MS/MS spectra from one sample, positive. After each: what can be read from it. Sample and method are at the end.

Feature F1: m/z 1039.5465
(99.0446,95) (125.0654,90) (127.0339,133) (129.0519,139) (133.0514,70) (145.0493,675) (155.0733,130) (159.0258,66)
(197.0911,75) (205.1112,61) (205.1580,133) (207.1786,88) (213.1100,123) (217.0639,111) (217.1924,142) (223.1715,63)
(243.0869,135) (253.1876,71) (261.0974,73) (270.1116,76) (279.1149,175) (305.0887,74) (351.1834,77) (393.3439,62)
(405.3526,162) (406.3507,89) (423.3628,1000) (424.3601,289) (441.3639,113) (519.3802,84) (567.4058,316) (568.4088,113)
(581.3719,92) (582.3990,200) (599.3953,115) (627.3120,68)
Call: [M+H]+ of C53H82O20; probably 3-Rha(1-2)Ara(1-2)GluA-22-DDMP Soyasaponenol B (NMR), CC1=C(O)C(=O)CC(OC2CC(C)(C)CC3C4=CCC5C6(C)CCC(OC7OC(C(=O)O)C(O)C(O)C7OC7OCC(O)C(O)C7OC7OC(C)C(O)C(O)C7O)C(C)(CO)C6CCC5(C)C4(C)CCC23C)O1 or a near isomer. Confidence 0.78. Eluted at 350 s.
Peak formulas, by exact mass: 627.3120 C35H47O10+ | 519.3802 C35H51O3+ | 423.3628 C30H47O+ | 279.1149 C22H15+ | 261.0974 C11H17O7+ | 243.0869 C11H15O6+ | 217.1924 C16H25+ | 217.0639 C16H9O+ | 213.1100 C11H17O4+ | 205.1580 C14H21O+ | 145.0493 C6H9O4+ | 99.0446 C5H7O2+
Structure candidates for C53H82O20 [M+H]+, most likely first: 3-Rha(1-2)Ara(1-2)GluA-22-DDMP Soyasaponenol B (NMR), CC1=C(O)C(=O)CC(OC2CC(C)(C)CC3C4=CCC5C6(C)CCC(OC7OC(C(=O)O)C(O)C(O)C7OC7OCC(O)C(O)C7OC7OC(C)C(O)C(O)C7O)C(C)(CO)C6CCC5(C)C4(C)CCC23C)O1 (0.78) | other (0.22)

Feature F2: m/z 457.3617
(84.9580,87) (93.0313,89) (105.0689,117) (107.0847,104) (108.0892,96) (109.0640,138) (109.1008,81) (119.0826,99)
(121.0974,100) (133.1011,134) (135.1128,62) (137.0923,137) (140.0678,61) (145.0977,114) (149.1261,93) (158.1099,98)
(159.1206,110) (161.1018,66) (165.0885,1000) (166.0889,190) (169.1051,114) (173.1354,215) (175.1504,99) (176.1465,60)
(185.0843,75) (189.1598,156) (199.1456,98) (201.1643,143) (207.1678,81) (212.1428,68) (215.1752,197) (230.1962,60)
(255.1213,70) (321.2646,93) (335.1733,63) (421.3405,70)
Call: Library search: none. No confident formula. Small ions: 133.1011 C10H13+, 109.1008 C8H13+. Eluted at 367 s.

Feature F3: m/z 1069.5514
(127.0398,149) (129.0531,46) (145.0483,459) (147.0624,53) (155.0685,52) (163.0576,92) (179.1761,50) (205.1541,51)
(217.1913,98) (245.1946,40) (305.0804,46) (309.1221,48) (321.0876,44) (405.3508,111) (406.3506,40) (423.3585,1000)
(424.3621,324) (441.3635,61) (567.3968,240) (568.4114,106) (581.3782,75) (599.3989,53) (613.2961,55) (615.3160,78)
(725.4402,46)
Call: [M+H]+ of C54H84O21; probably Soyasaponin bg, CC1=C(O)C(=O)CC(OC2CC(C)(C)CC3C4=CCC5C6(C)CCC(OC7OC(C(=O)O)C(O)C(O)C7OC7OC(CO)C(O)C(O)C7OC7OC(C)C(O)C(O)C7O)C(C)(CO)C6CCC5(C)C4(C)CCC23C)O1 or a near isomer. This scan alone may not settle the call. Confidence 0.75. Eluted at 344 s.
Peak formulas, by exact mass: 725.4402 C39H65O12+ | 613.2961 C34H45O10+ | 599.3989 C29H59O12+ | 423.3585 C30H47O+ | 405.3508 C30H45+ | 321.0876 C23H13O2+ | 305.0804 C19H13O4+ | 155.0685 C8H11O3+ | 145.0483 C6H9O4+ | 129.0531 C6H9O3+
Structure candidates for C54H84O21 [M+H]+, most likely first: Soyasaponin bg, CC1=C(O)C(=O)CC(OC2CC(C)(C)CC3C4=CCC5C6(C)CCC(OC7OC(C(=O)O)C(O)C(O)C7OC7OC(CO)C(O)C(O)C7OC7OC(C)C(O)C(O)C7O)C(C)(CO)C6CCC5(C)C4(C)CCC23C)O1 (0.75) | other (0.25)

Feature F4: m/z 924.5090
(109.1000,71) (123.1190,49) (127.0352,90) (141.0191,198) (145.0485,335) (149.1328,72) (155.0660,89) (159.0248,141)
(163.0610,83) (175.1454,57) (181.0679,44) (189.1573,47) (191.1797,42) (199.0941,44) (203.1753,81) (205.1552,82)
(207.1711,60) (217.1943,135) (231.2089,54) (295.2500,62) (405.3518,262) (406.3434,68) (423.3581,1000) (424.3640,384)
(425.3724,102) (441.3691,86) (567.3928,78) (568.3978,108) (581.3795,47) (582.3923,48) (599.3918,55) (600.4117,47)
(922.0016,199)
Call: Tentative composition C44H78NO19+. Confidence 0.52. Eluted at 355 s.
Peak formulas, by exact mass: 600.4117 C32H58NO9+ | 599.3918 C29H59O12+ | 568.3978 C28H58NO10+ | 441.3691 C30H49O2+ | 425.3724 C30H49O+ | 423.3581 C30H47O+ | 406.3434 C29H44N+ | 405.3518 C30H45+ | 231.2089 C17H27+ | 217.1943 C16H25+ | 199.0941 C10H15O4+ | 191.1797 C14H23+ | 149.1328 C11H17+ | 145.0485 C6H9O4+ | 109.1000 C8H13+
Structure candidates for C44H74O19 [M+NH4]+, most likely first: Trigoneoside IA, CC(CCC1(O)OC2CC3C4CCC5CC(OC6OC(COC7OCC(O)C(O)C7O)C(O)C(O)C6O)C(O)CC5(C)C4CCC3(C)C2C1C)COC1OC(CO)C(O)C(O)C1O (0.15) | CC(CCC1(O)OC2CC3C4CCC5CC(OC6OC(CO)C(OC7OCC(O)C(O)C7O)C(O)C6O)C(O)CC5(C)C4CCC3(C)C2C1C)COC1OC(CO)C(O)C(O)C1O (0.05) | other (0.80)

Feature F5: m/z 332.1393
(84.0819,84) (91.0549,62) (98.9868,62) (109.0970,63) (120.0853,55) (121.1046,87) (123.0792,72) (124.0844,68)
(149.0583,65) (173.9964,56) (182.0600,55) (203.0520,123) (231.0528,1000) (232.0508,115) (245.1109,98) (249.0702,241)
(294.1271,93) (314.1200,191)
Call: Likely formula C17H18FN3O3 ([M+H]+, ion C17H19FN3O3+). Much of the strong signal is not assigned to this ion. Eluted at 354 s.

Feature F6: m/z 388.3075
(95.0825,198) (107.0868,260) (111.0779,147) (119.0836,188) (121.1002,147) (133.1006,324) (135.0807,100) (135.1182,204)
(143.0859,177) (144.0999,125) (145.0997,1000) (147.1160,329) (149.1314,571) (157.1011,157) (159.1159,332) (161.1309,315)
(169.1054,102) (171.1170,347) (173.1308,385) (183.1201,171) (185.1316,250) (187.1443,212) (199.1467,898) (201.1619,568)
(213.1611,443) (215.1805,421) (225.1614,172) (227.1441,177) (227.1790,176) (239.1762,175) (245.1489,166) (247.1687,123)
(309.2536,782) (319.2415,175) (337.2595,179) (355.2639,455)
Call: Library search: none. No confident formula. Small ions: 171.1170 C13H15+, 159.1159 C12H15+, 157.1011 C12H13+, 147.1160 C11H15+, 143.0859 C11H11+, 135.0807 C9H11O+, 133.1006 C10H13+. Eluted at 358 s.

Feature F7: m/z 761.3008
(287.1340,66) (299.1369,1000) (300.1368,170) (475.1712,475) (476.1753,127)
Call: Tentative composition C39H45N4O12+. Confidence 0.69. Eluted at 346 s.
Peak formulas, by exact mass: 299.1369 C17H19N2O3+
Structure candidates for C39H44N4O12 [M+H]+, most likely first: Bilirubin glucuronide, C=CC1=C(C)C(=Cc2[nH]c(Cc3[nH]c(C=C4NC(=O)C(C)=C4C=C)c(C)c3CCC(=O)O)c(CCC(=O)OC3OC(C(=O)O)C(O)C(O)C3O)c2C)NC1=O (0.30) | mono(glucosyluronic acid)bilirubin, C=CC1=C(C)C(=Cc2[nH]c(Cc3[nH]c(C=C4NC(=O)C(C)=C4C=C)c(C)c3CCC(=O)OC3OC(C(=O)O)C(O)C(O)C3O)c(CCC(=O)O)c2C)NC1=O (0.12) | C=CC1=C(C)C(=Cc2[nH]c(Cc3[nH]c(C=C4NC(=O)C(C)=C4C=C)c(C)c3CCC(=O)O)c(CCC(=O)OC3C(O)OC(C(=O)O)C(O)C3O)c2C)NC1=O (0.08) | other (0.50)

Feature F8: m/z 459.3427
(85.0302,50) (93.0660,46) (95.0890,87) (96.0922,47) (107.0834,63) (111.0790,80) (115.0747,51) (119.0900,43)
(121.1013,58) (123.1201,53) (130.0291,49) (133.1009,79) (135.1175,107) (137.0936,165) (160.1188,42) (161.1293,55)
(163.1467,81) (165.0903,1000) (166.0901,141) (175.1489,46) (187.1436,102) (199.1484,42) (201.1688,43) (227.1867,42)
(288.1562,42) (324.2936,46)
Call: Likely formula C29H46O4 ([M+H]+, ion C29H47O4+). Class: Prenol lipids. Confidence 0.72. Eluted at 366 s.
Peak formulas, by exact mass: 199.1484 C15H19+ | 175.1489 C13H19+ | 165.0903 C10H13O2+ | 163.1467 C12H19+ | 135.1175 C10H15+ | 133.1009 C10H13+ | 121.1013 C9H13+ | 115.0747 C6H11O2+ | 111.0790 C7H11O+

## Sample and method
The study covers: Homo sapiens, Bacteria
MS platform: Orbitrap Fusion
Preparation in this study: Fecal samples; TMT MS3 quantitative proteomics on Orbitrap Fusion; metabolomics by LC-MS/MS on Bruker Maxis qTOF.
Data set: UC Severity Multiomics MSV000082094
